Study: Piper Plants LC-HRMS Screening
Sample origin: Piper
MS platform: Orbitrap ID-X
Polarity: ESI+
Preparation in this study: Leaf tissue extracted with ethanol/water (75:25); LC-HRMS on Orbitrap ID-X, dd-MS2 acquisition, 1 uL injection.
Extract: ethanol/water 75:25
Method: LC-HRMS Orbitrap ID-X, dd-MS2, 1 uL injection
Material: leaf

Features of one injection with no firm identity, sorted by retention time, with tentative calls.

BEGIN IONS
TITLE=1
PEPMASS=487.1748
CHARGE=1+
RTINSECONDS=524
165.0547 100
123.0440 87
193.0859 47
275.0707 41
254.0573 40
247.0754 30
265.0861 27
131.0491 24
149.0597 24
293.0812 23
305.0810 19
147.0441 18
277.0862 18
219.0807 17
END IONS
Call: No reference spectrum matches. Formula candidates: C29H27O7+ (score 0.75, explains 100%); C21H31N2O9S+ (score 0.08, explains 100%). Assuming C29H27O7+: fragments: 305.0810 C19H13O4+, 293.0812 C18H13O4+, 277.0862 C18H13O3+, 275.0707 C18H11O3+, 265.0861 C17H13O3+, 247.0754 C17H11O2+, 219.0807 C16H11O+, 193.0859 C11H13O3+, 165.0547 C9H9O3+, 149.0597 C9H9O2+, 147.0441 C9H7O2+, 131.0491 C9H7O+, 123.0440 C7H7O2+.

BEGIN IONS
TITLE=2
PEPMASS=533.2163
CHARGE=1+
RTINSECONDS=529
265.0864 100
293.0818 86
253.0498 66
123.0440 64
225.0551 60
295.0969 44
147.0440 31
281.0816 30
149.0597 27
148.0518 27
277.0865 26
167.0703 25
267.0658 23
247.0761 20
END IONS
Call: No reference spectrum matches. No confident formula. Small ions: 167.0703 C9H11O3+, 123.0440 C7H7O2+.

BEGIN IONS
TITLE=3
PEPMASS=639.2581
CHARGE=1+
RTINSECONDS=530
123.0439 100 C7H7O2+
149.0597 35 C9H9O2+
131.0490 30 C9H7O+
161.0597 22 C10H9O2+
445.2014 21 C28H29O5+
165.0547 18 C9H9O3+
173.0599 14 C11H9O2+
269.0812 10 C16H13O4+
193.0861 10 C11H13O3+
103.0540 10 C8H7+
163.0754 9 C10H11O2+
593.2503 9
167.0703 8 C9H11O3+
189.0910 8 C12H13O2+
END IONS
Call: Ion formula probably C38H39O9+. Confidence 0.51.

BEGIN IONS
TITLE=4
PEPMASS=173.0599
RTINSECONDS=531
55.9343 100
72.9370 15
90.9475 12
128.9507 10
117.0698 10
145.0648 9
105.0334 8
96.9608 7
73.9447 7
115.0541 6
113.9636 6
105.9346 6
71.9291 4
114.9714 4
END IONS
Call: Ion formula probably C11H9O2+. This ion alone may not settle the call. Much of the strong signal is not assigned to this ion.

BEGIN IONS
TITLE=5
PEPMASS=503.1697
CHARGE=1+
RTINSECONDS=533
161.0598 100 C10H9O2+
225.0916 74 C15H13O2+
197.0598 25 C13H9O2+
211.0755 20 C14H11O2+
123.0443 19 C7H7O2+
201.0911 18 C13H13O2+
163.0754 17 C10H11O2+
185.0599 15 C12H9O2+
147.0443 15 C9H7O2+
187.0756 14 C12H11O2+
149.0599 14 C9H9O2+
207.0807 13 C15H11O+
173.0602 13 C11H9O2+
212.0833 13 C14H12O2+•
END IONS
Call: Ion formula probably C29H27O8+. This scan alone may not settle the call. Confidence 0.74.

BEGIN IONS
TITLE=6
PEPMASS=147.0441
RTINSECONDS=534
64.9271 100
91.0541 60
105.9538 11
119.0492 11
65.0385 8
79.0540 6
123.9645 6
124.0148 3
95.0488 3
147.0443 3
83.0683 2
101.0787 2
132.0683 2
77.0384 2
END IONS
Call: Composition C9H7O2+; not identified further. Much of the strong signal is not assigned to this ion.

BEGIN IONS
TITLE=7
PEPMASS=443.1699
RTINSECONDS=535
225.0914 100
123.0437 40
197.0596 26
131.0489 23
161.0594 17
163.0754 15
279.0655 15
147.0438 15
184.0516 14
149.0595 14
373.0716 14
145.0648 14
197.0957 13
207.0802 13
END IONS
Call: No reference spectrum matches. Formula candidates: C24H27O8+ (score 0.88, explains 96%). The first would be C24H26O8 as [M+H]+. Assuming C24H27O8+: fragments: 279.0655 C17H11O4+, 225.0914 C15H13O2+, 207.0802 C15H11O+, 197.0957 C14H13O+, 197.0596 C13H9O2+, 163.0754 C10H11O2+, 161.0594 C10H9O2+, 149.0595 C9H9O2+, 147.0438 C9H7O2+, 145.0648 C10H9O+, 131.0489 C9H7O+, 123.0437 C7H7O2+.

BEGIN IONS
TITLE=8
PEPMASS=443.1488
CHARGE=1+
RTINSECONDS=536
225.0911 100 C15H13O2+
123.0438 39 C7H7O2+
197.0596 23 C13H9O2+
161.0596 18 C10H9O2+
131.0486 16 C9H7O+
373.0716 15 C22H13O6+ (C5H10 lost)
279.0656 14 C17H11O4+
197.0958 14 C14H13O+
147.0438 13 C9H7O2+
163.0751 13 C10H11O2+
184.0520 12 C12H8O2+•
149.0597 10 C9H9O2+
293.0814 10 C18H13O4+
223.0758 10 C15H11O2+
END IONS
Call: Ion formula probably C27H23O6+. Class: 2-arylbenzofuran flavonoids. Confidence 0.58.
Candidates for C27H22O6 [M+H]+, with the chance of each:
Mulberrofuran H, CC12C=C(c3c(O)cc(-c4cc5ccc(O)cc5o4)cc3O)CC(C1)c1ccc(O)cc1O2 44%
other 56%

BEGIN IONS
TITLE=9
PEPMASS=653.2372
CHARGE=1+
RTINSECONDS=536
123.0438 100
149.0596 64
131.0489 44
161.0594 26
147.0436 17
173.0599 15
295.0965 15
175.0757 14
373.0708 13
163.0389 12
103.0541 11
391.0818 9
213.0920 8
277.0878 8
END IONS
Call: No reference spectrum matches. No confident formula. Small ions: 123.0438 C7H7O2+, 103.0541 C8H7+.

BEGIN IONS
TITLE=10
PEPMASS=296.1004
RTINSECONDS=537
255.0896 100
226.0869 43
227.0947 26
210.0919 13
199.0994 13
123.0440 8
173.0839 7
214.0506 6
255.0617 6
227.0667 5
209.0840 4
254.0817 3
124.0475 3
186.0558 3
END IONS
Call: Composition C18H15O4+; not identified further. What was isolated is the M+1 isotope of that ion.

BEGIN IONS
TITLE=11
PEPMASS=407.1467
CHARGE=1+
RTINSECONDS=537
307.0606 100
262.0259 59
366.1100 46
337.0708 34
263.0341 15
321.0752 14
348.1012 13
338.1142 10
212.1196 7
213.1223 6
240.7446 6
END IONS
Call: Ion formula probably C22H24NaO6+. This ion alone may not settle the call.

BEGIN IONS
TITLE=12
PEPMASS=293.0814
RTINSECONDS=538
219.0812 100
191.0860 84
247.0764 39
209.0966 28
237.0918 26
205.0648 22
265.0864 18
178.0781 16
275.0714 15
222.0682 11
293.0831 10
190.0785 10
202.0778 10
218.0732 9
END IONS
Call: Likely formula C18H12O4 ([M+H]+, ion C18H13O4+).

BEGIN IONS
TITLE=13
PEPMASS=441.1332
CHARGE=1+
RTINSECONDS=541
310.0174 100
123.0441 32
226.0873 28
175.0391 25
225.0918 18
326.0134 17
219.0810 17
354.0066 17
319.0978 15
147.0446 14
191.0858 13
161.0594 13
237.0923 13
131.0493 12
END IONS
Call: Composition C27H21O6+; not identified further. This ion alone may not settle the call.

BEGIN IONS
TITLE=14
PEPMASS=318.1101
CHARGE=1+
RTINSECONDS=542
277.0712 100 C15H12NNaO3+•
221.0813 46 C13H12NNaO+•
248.0683 28 C14H11NNaO2+ (C4H6O lost)
276.0637 11 C15H11NNaO3+ (C3H6 lost)
318.1092 8 C18H17NNaO3+ precursor
249.0762 7
235.0607 5
239.0915 2
266.0791 2
236.0322 1
193.0862 1
END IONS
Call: Likely formula C18H17NO3 ([M+Na]+, ion C18H17NNaO3+). This ion alone may not settle the call. Confidence 0.89.

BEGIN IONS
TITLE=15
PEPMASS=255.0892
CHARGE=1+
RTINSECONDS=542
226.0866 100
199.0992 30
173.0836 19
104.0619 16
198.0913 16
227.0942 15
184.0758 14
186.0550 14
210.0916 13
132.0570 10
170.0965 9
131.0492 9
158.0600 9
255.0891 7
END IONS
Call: Reads as calcium adduct ion (CaC9H17N3O3+). Confidence 0.66.
